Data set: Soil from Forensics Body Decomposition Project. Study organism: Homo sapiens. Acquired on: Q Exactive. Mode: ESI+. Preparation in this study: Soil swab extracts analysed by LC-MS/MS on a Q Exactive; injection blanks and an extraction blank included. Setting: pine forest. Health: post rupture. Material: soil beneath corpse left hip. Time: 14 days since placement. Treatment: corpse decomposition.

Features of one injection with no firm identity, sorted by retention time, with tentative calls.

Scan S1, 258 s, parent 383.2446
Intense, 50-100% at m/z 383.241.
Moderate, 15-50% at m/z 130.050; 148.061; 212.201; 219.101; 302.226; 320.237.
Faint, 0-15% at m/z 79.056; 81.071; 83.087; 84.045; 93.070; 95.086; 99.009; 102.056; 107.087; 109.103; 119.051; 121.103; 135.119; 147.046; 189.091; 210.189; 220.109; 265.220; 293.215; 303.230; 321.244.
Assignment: By mass alone: 130.050 C5H8NO3+, 95.086 C7H11+, 93.070 C7H9+, 84.045 C4H6NO+, 81.071 C6H9+. Commonly read as 84.045 (glutamate or glutamine fragment), though other structures fit. Formula: undetermined. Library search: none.

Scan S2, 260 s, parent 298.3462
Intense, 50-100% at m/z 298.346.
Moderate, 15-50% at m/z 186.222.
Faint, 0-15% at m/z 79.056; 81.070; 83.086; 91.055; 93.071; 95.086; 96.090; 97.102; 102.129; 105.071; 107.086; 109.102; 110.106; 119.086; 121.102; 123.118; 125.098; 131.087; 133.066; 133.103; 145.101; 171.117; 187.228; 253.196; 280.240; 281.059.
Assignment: Ion formula probably C20H44N+.

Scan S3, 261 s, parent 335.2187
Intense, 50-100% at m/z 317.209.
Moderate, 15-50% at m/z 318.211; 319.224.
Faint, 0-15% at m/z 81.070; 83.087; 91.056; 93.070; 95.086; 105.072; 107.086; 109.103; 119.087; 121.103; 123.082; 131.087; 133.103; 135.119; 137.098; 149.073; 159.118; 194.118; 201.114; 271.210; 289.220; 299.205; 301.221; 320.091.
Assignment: Mass differences fit H2O to 317.209. By mass alone: 107.086 C8H11+, 95.086 C7H11+, 93.070 C7H9+, 81.070 C6H9+. Formula: undetermined. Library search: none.

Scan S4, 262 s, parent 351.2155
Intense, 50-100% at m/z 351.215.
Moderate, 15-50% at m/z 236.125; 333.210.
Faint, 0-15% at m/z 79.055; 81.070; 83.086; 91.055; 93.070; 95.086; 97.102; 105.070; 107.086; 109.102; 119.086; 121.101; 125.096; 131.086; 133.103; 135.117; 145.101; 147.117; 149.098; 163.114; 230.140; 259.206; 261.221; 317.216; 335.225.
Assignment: Ion formula probably C20H31O5+.
Peaks: 79.055 C6H7+; 81.070 C6H9+; 83.086 C6H11+; 91.055 C7H7+; 93.070 C7H9+; 95.086 C7H11+; 97.102 C7H13+; 105.070 C8H9+; 107.086 C8H11+; 109.102 C8H13+; 119.086 C9H11+; 125.096 C8H13O+; 131.086 C10H11+; 145.101 C11H13+; 147.117 C11H15+; 259.206 C18H27O+ loss of C2H4O4; 261.221 C18H29O+ loss of C2H2O4; 351.215 precursor

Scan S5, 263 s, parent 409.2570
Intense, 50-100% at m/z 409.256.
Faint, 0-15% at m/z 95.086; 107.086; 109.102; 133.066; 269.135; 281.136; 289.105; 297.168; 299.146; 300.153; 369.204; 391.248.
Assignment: Ion formula probably C23H37O6+. This scan alone may not settle the call.

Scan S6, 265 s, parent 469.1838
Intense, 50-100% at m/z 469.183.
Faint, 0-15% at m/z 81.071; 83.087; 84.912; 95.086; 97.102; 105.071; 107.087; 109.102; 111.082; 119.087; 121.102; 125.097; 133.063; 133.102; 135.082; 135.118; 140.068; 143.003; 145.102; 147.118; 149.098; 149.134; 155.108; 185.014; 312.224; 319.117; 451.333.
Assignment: Ion formula probably C24H30NaO8+.
Peaks: 95.086 C7H11+; 97.102 C7H13+; 109.102 C8H13+; 111.082 C7H11O+; 119.087 C9H11+; 125.097 C8H13O+; 133.063 C7H10NaO+; 135.082 C9H11O+; 145.102 C11H13+; 147.118 C11H15+; 155.108 C9H15O2+; 469.183 precursor

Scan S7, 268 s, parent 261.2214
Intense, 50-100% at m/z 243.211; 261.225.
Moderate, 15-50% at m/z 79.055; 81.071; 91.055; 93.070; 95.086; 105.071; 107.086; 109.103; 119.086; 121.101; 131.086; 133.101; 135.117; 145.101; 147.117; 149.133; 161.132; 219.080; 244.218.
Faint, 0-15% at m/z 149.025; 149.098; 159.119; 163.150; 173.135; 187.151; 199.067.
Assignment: Mass differences fit H2O to 243.211. By mass alone: 161.132 C12H17+, 149.133 C11H17+, 147.117 C11H15+, 145.101 C11H13+, 131.086 C10H11+, 119.086 C9H11+, 107.086 C8H11+, 95.086 C7H11+, 93.070 C7H9+, 91.055 C7H7+, 79.055 C6H7+. Commonly read as 91.055 (benzyl or tropylium), though other structures fit. Formula: undetermined. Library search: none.

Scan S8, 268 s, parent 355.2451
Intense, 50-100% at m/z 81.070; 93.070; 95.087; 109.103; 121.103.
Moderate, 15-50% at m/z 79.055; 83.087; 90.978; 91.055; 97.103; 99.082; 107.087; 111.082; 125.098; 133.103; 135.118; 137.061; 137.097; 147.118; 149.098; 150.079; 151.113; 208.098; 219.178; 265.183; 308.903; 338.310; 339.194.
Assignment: By mass alone: 137.097 C9H13O+, 111.082 C7H11O+, 93.070 C7H9+, 91.055 C7H7+, 81.070 C6H9+, 79.055 C6H7+. Commonly read as 91.055 (benzyl or tropylium), though other structures fit. Formula: undetermined. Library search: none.

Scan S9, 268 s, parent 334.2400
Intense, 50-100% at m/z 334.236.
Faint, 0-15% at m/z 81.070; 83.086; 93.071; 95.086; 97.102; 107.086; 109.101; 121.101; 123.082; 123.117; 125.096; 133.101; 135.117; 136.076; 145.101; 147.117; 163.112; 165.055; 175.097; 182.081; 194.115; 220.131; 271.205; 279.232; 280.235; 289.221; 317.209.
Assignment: Mass differences fit CH3NO to 289.221. By mass alone: 147.117 C11H15+, 145.101 C11H13+, 123.117 C9H15+, 109.101 C8H13+, 107.086 C8H11+, 97.102 C7H13+, 95.086 C7H11+, 83.086 C6H11+, 81.070 C6H9+. Formula: undetermined. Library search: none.

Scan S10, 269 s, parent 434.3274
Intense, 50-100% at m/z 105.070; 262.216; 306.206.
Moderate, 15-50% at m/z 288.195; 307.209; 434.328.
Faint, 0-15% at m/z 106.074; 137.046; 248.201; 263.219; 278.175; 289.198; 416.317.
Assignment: C26H44NO4+; most likely C26H43NO4 as [M+H]+. No structure assigned.
Peaks: 105.070 C8H9+; 248.201 C16H26NO+ loss of C10H18O3; 262.216 C17H28NO+ loss of C9H16O3; 278.175 C16H24NO3+ loss of C10H20O; 288.195 C18H26NO2+ loss of C8H18O2; 306.206 C18H28NO3+ loss of C8H16O; 416.317 C26H42NO3+ loss of H2O; 434.328 precursor

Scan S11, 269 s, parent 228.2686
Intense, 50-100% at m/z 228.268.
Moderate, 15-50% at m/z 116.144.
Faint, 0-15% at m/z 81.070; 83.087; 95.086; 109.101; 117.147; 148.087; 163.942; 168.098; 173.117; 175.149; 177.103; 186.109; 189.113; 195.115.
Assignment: Ion formula C15H34N+; adduct and structure open. This scan alone may not settle the call.
Peaks: 116.144 C7H18N+ loss of C8H16; 228.268 precursor

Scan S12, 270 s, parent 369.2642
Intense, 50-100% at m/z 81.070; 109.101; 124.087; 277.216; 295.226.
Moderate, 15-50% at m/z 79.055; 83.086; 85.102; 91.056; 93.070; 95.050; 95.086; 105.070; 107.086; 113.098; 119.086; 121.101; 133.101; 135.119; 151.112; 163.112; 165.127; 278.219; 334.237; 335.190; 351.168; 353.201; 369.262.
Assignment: Ion formula C21H37O5+; adduct and structure open. This scan alone may not settle the call.
Peaks: 79.055 C6H7+; 81.070 C6H9+; 83.086 C6H11+; 85.102 C6H13+; 93.070 C7H9+; 95.050 C6H7O+; 95.086 C7H11+; 105.070 C8H9+; 107.086 C8H11+; 109.101 C8H13+; 119.086 C9H11+; 151.112 C10H15O+; 163.112 C11H15O+; 165.127 C11H17O+; 277.216 C18H29O2+ loss of C3H8O3; 295.226 C18H31O3+ loss of C3H6O2; 369.262 precursor

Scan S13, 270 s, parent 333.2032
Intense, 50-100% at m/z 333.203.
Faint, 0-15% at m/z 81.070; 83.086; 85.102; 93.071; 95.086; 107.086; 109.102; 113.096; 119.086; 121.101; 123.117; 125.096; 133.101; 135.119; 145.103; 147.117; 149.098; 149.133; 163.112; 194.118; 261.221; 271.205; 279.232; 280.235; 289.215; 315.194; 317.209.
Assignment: C18H30NaO4+; most likely C18H30O4 as [M+Na]+. No structure assigned.
Peaks: 81.070 C6H9+; 83.086 C6H11+; 85.102 C6H13+; 95.086 C7H11+; 107.086 C8H11+; 109.102 C8H13+; 113.096 C7H13O+; 119.086 C9H11+; 123.117 C9H15+; 125.096 C8H13O+; 147.117 C11H15+ loss of C7H15NaO4; 149.133 C11H17+ loss of C7H13NaO4; 163.112 C11H15O+ loss of C7H15NaO3; 271.205 C17H28NaO+ loss of CH2O3; 289.215 C17H30NaO2+ loss of CO2; 315.194 C18H28NaO3+ loss of H2O; 333.203 precursor

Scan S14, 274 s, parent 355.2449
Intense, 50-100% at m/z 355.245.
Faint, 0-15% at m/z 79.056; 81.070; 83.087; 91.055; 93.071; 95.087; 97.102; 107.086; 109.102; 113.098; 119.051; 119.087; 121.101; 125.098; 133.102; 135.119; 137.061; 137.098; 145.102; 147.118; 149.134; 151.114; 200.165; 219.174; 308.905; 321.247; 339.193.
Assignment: Ion formula probably C18H36NaO5+. This ion alone may not settle the call.

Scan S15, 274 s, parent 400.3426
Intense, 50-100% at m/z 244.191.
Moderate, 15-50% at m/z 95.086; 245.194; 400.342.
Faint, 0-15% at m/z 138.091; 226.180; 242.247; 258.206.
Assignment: Ion formula probably C23H46NO4+. This scan alone may not settle the call.
Peaks: 95.086 C7H11+; 138.091 C8H12NO+; 226.180 C13H24NO2+ loss of C10H22O2; 242.247 C15H32NO+ loss of C8H14O3; 244.191 C13H26NO3+ loss of C10H20O; 258.206 C14H28NO3+ loss of C9H18O; 400.342 precursor

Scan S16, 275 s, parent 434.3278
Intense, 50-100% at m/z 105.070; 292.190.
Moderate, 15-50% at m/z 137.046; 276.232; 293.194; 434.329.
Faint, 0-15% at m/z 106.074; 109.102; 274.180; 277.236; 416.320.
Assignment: Ion formula probably C26H44NO4+.
Peaks: 105.070 C8H9+; 109.102 C8H13+; 274.180 C17H24NO2+ loss of C9H20O2; 276.232 C18H30NO+ loss of C8H14O3; 292.190 C17H26NO3+ loss of C9H18O; 434.329 precursor

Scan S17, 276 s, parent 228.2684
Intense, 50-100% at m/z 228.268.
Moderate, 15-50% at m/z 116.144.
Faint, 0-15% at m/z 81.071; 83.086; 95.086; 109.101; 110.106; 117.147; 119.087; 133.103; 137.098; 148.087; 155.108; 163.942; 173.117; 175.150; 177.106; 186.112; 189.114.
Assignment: Ion formula C15H34N+; adduct and structure open. This scan alone may not settle the call.
Peaks: 83.086 C6H11+ loss of C9H23N; 116.144 C7H18N+ loss of C8H16; 228.268 precursor

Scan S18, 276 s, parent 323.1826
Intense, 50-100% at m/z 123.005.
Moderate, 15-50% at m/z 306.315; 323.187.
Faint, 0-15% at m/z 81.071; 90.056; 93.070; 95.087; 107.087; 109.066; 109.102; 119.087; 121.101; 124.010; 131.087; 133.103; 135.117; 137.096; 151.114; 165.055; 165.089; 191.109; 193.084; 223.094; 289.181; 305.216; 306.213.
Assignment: By mass alone: 109.102 C8H13+, 93.070 C7H9+, 81.071 C6H9+. Formula: undetermined. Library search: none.

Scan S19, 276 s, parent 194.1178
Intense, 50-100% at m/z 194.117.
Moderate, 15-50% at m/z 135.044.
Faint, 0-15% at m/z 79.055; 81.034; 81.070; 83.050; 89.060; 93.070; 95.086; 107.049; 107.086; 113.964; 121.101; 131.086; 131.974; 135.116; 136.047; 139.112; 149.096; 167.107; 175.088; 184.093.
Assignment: Ion formula probably C11H16NO2+.
Peaks: 79.055 C6H7+ loss of C5H9NO2; 81.034 C5H5O+ loss of C6H11NO; 81.070 C6H9+ loss of C5H7NO2; 83.050 C5H7O+ loss of C6H9NO; 93.070 C7H9+ loss of C4H7NO2; 95.086 C7H11+ loss of C4H5NO2; 107.049 C7H7O+ loss of C4H9NO; 107.086 C8H11+ loss of C3H5NO2; 131.086 C10H11+ loss of CH5NO2; 135.044 C8H7O2+ loss of C3H9N; 139.112 C9H15O+ loss of C2HNO; 149.096 C10H13O+ loss of CH3NO; 167.107 C10H15O2+ loss of HCN; 194.117 precursor
